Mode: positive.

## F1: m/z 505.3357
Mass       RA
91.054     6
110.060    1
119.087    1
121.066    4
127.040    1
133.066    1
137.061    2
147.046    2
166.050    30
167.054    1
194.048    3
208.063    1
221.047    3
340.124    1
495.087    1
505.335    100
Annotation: Composition C24H50NaO9+; not identified further. This ion alone may not settle the call. Elutes at 3.9 min.

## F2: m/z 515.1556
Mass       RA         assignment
109.030    4
127.039    5          C6H7O3+
145.028    24         C9H5O2+
147.044    7          C9H7O2+
177.055    100        C10H9O3+
178.058    13
303.086    7          C16H15O6+
Annotation: Likely formula C26H26O11 ([M+H]+, ion C26H27O11+). Class: Cinnamic acids and derivatives. Elutes at 3.7 min.
Candidates for C26H28O12 [M+H-H2O]+, with the chance of each: COc1cc(C=CC(=O)OC2C(O)C(O)C(O)C(OC(=O)C=Cc3ccc(O)c(OC)c3)C2O)ccc1O 0.09 | COc1cc(C=CC(=O)OC2C(O)C(O)C(OC(=O)C=Cc3ccc(O)c(OC)c3)C(O)C2O)ccc1O 0.06 | something else 0.85

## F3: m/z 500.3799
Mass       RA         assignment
99.081     3
101.097    4
115.076    10         C6H11O2+
117.091    100        C6H13O2+
118.096    7
175.133    42         C9H19O3+
176.139    5
233.175    12         C12H25O4+
251.189    4
291.221    5
309.232    4
447.347    9
483.360    5
Annotation: [M+NH4]+ of C24H50O9, probably PPG (8), CC(O)COC(C)COC(C)COC(C)COC(C)COC(C)COC(C)COC(C)CO. Elutes at 3.8 min.
Candidates for C24H50O9 [M+NH4]+, with the chance of each: PPG (8), CC(O)COC(C)COC(C)COC(C)COC(C)COC(C)COC(C)COC(C)CO 0.77 | OCCCOCCCOCCCOCCCOCCCOCCCOCCCOCCCO 0.05 | CC(O)COC(C)COC(C)COC(C)COCC(C)OCC(C)OCC(C)OCC(C)O 0.04 | something else 0.14

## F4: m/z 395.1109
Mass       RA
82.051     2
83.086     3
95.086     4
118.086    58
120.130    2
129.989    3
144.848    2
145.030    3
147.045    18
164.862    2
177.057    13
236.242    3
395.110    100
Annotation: Composition C20H20NaO7+; not identified further. This ion alone may not settle the call. Elutes at 3.8 min.

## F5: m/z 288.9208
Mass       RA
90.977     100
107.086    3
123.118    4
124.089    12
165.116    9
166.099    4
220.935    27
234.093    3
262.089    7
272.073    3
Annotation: Reads as inorganic or metal-containing ion. Elutes at 3.9 min.

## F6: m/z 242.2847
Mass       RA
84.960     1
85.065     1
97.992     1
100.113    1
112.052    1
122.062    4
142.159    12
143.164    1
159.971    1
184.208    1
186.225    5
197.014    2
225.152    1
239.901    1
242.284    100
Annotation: Composition C16H36N+; not identified further. This scan alone may not settle the call. Elutes at 4.0 min.

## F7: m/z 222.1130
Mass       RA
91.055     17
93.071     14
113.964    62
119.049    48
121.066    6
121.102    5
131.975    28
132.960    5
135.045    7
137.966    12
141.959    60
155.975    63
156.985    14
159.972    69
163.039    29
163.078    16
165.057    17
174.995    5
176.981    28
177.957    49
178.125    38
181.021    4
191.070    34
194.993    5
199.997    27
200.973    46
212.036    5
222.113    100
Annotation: Best ion formula, uncertain: C12H16NO3+. This scan alone may not settle the call. Some main peaks are unassigned, so the spectrum may be mixed. Elutes at 3.7 min.

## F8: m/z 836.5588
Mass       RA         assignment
81.071     28
83.086     4          C6H11+
95.086     25         C7H11+
101.097    6          C6H13O+
109.103    9
115.076    18         C6H11O2+
117.091    100        C6H13O2+
118.095    6
127.040    8
139.888    4
147.045    7          C9H7O2+
175.133    48         C9H19O3+
177.057    23         C13H7N+•
233.177    10         C15H23NO+•
263.304    5
447.350    5
575.514    30
576.506    33
577.528    22
621.889    5
Annotation: Best ion formula, uncertain: C39H82NO17+. Elutes at 4.0 min.

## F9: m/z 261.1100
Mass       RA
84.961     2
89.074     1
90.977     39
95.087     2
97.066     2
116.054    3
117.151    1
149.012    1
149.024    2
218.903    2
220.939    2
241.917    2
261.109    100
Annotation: Reads as inorganic or metal-containing ion. Elutes at 3.6 min.

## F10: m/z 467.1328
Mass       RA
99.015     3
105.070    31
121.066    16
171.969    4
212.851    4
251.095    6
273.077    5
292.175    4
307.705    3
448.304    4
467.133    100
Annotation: Composition C23H24NaO9+; not identified further. This ion alone may not settle the call. Elutes at 3.9 min.

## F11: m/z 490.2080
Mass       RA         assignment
123.060    4
145.030    22
147.046    5
171.117    5          C13H15+
177.055    100        C10H9O3+
178.060    10
193.236    4
210.851    5
285.112    5          C17H17O4+
311.013    5
332.290    4
360.807    5
402.879    5
Annotation: Best ion formula, uncertain: C25H32NO9+. Elutes at 3.9 min.
Candidates for C25H28O9 [M+NH4]+, with the chance of each: C=CCc1ccc(OC2OC(COC(=O)C=Cc3ccc(O)c(OC)c3)C(O)C(O)C2O)cc1 (in silico) 0.13 | something else 0.87

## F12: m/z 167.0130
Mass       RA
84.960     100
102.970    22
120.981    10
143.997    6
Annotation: Reads as inorganic or metal-containing ion. Elutes at 3.8 min.

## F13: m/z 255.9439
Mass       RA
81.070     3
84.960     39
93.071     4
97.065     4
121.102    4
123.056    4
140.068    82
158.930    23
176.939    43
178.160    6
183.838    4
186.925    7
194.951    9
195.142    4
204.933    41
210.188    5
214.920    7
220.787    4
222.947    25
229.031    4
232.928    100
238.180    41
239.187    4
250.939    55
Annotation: Reads as inorganic or metal-containing ion. Elutes at 3.8 min.

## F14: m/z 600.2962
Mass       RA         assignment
79.054     4
81.070     6          C6H9+
93.070     6          C7H9+
95.086     6          C7H11+
107.086    6          C8H11+
109.101    4
133.101    4
135.117    4
168.084    4          C9H14NS+
224.111    6          C12H18NOS+
231.044    6
242.121    22         C12H20NO2S+
243.124    4
270.108    5
275.200    7          C18H27O2+
282.152    14         C15H24NO2S+
344.140    13         C15H24N2O5S+•
345.145    4
350.215    15         C20H32NO2S+
351.221    4
368.225    8          C20H34NO3S+
384.172    11         C18H28N2O5S+•
385.177    5
453.242    100        C23H37N2O5S+
454.245    33
455.243    7
525.263    5          C26H41N2O7S+ (C2H5NO2 lost)
600.294    3          C28H46N3O9S+ precursor
Annotation: Best ion formula, uncertain: C28H46N3O9S+. This ion alone may not settle the call. Elutes at 3.9 min.

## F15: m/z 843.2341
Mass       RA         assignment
119.905    2
147.046    2
177.057    7
262.255    3
329.089    8
343.079    37         C16H16NaO7+
344.086    4          C16H17NaO7+•
537.148    18
538.147    4
655.574    2
664.636    3
720.576    2
754.214    2
843.232    100        C38H44NaO20+ precursor
Annotation: Tentatively COc1cc(C=CC(=O)OCC2OC(COC(C)=O)(OC3OC(COC(C)=O)C(O)C(O)C3OC(C)=O)C(OC(=O)C=Cc3ccc(O)c(OC)c3)C2O)ccc1O or a related isomer (C38H44O20, [M+Na]+). Class: Carboxylic acids and derivatives. This scan alone may not settle the call. Elutes at 3.7 min.
Candidates for C38H44O20 [M+Na]+, with the chance of each: COc1cc(C=CC(=O)OCC2OC(COC(C)=O)(OC3OC(COC(C)=O)C(O)C(O)C3OC(C)=O)C(OC(=O)C=Cc3ccc(O)c(OC)c3)C2O)ccc1O 0.08 | Smiglaside C (Not validated), COc1cc(C=CC(=O)OCC2OC(CO)(OC3OC(COC(C)=O)C(OC(C)=O)C(O)C3OC(C)=O)C(OC(=O)C=Cc3ccc(O)c(OC)c3)C2O)ccc1O 0.03 | something else 0.89

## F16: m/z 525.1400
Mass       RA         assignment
147.044    18         C9H7O2+
151.039    37         C8H7O3+
153.018    21         C7H5O4+
178.062    14         C10H10O3+•
196.073    11         C10H12O4+•
207.066    6          C11H11O4+
241.049    15         C14H9O4+
255.065    9          C15H11O4+
256.073    14         C15H12O4+•
269.044    5          C15H9O5+
270.051    5
284.067    54         C16H12O5+•
285.071    11
286.047    8
299.054    61         C16H11O6+
300.058    13
301.070    9          C16H13O6+
311.055    7          C17H11O6+
312.062    22         C17H12O6+•
313.067    6
315.049    20         C16H11O7+
316.056    8
329.065    87         C17H13O7+
330.071    42
331.081    100        C17H15O7+
332.084    18
495.130    6          C26H23O10+ (CH2O lost)
525.139    84         C27H25O11+ precursor
Annotation: Likely formula C27H24O11 ([M+H]+, ion C27H25O11+). Elutes at 3.9 min.
Candidates for C27H24O11 [M+H]+, with the chance of each: COc1cc(C(=O)C(CO)Oc2c(OC)cc(-c3cc(=O)c4c(O)cc(O)cc4o3)cc2OC)ccc1O (in silico) 0.20 | something else 0.80

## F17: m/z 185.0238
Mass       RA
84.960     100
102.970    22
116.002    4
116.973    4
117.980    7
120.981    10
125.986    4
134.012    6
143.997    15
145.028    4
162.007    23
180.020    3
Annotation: Likely calcium adduct ion: CaC5H9N2O3+. Elutes at 3.9 min.

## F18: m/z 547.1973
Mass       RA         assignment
91.054     3
119.049    11         C8H7O+
147.044    100        C9H7O2+
148.048    11
351.123    7          C21H19O5+
352.055    6
383.149    12         C22H23O6+
384.152    4
Annotation: Likely formula C31H30O9 ([M+H]+, ion C31H31O9+). Elutes at 4.0 min.

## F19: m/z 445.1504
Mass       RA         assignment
117.035    5
145.029    36         C9H5O2+
146.032    4
177.033    4
177.055    100        C10H9O3+
178.058    13
251.092    5          C13H15O5+
Annotation: Tentatively Diferuloyl glycerol, COc1cc(C=CC(=O)OCC(O)COC(=O)C=Cc2ccc(O)c(OC)c2)ccc1O (C23H24O9, [M+H]+). Elutes at 3.9 min.
Candidates for C23H24O9 [M+H]+, with the chance of each: Diferuloyl glycerol, COc1cc(C=CC(=O)OCC(O)COC(=O)C=Cc2ccc(O)c(OC)c2)ccc1O 0.61 | 1,2-diferuloyl-glycerol, COc1cc(C=CC(=O)OCC(CO)OC(=O)C=Cc2ccc(O)c(OC)c2)ccc1O 0.26 | something else 0.13

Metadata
Sample origin: Zea mays with Bacillus subtilis
Acquired on: Q-Exactive
Preparation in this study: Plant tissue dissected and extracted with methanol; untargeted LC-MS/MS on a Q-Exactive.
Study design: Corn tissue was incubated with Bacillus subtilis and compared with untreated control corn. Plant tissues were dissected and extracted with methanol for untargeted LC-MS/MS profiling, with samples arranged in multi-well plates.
Treatment: Bacillus subtilis inoculation
Material: corn plant tissue
Extract: methanol
Project: Corn-Bacillus Interaction V
Accession: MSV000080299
